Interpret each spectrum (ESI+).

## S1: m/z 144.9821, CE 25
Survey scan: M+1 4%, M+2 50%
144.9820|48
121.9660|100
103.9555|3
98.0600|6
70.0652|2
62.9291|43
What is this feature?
Reads as inorganic or metal-containing ion. Eluted at 31.5 min.

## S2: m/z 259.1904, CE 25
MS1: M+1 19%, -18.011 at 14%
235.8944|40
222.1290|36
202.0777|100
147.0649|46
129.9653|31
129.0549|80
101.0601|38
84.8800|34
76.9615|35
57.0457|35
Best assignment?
The ion is C14H27O4+. A better scan would help confirm this. Much of the strong signal is not assigned to this ion. Eluted at 31.7 min.

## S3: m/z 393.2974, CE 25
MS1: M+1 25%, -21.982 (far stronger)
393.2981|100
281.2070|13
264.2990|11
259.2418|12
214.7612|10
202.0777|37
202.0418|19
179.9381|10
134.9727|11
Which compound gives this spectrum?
The ion is C22H42NaO4+. Another ion of the same compound would help confirm this. Eluted at 31.7 min.

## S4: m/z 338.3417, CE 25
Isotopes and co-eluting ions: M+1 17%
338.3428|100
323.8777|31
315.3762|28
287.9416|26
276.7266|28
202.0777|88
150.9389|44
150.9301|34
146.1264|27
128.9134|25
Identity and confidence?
Tentative composition C22H44NO+. A better scan would help confirm this. Much of the strong signal is not assigned to this ion. Eluted at 31.7 min.

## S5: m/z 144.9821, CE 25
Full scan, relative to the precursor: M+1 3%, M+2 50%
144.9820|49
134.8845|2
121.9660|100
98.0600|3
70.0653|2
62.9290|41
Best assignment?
Reads as inorganic or metal-containing ion. Eluted at 32.2 min.

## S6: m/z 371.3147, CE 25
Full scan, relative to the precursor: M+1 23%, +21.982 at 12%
260.1938|5
202.0777|6
150.9371|4
149.0696|4
148.0684|35
147.0650|72 "C6H11O4+"
130.0579|39
129.0546|100 "C6H9O3+"
112.0474|20
111.0440|51 "C6H7O2+"
102.0630|13
101.0596|36 "C5H9O2+"
83.0491|6 "C5H7O+"
71.0855|12 "C5H11+"
Which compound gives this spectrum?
[M+H]+ of C22H42O4; probably Di(2-ethylhexyl) adipate, CCCCC(CC)COC(=O)CCCCC(=O)OCC(CC)CCCC or a near isomer. Likely class: Fatty Acyls. Eluted at 32.2 min.
Candidates for C22H42O4 [M+H]+, with the chance of each: Di(2-ethylhexyl) adipate, CCCCC(CC)COC(=O)CCCCC(=O)OCC(CC)CCCC 0.44; something else 0.56

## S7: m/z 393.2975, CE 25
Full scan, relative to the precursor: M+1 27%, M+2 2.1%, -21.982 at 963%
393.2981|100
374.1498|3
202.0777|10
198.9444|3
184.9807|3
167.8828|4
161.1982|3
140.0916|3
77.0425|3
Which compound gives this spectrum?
Tentative composition C22H42NaO4+. A better scan would help confirm this. Eluted at 32.6 min.

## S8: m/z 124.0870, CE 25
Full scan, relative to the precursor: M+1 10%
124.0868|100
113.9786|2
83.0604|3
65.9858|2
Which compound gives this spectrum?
The ion is C6H10N3+. Eluted at 32.6 min.

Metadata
Sample origin: Homo sapiens
Acquired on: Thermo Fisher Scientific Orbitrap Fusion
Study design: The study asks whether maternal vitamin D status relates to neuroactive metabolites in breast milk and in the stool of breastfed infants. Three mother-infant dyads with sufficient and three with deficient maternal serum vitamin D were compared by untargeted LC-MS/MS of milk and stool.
This injection: clinical group: maternal vitamin D deficient (25-D <20 ng/mL); material: breast milk; extract: methanol; chromatography: Reversed phase; Phenomenex Luna C18 (100 mm x 1 mm, 3-micron, 100 angstrom Pore); vitamin d status: Low
Data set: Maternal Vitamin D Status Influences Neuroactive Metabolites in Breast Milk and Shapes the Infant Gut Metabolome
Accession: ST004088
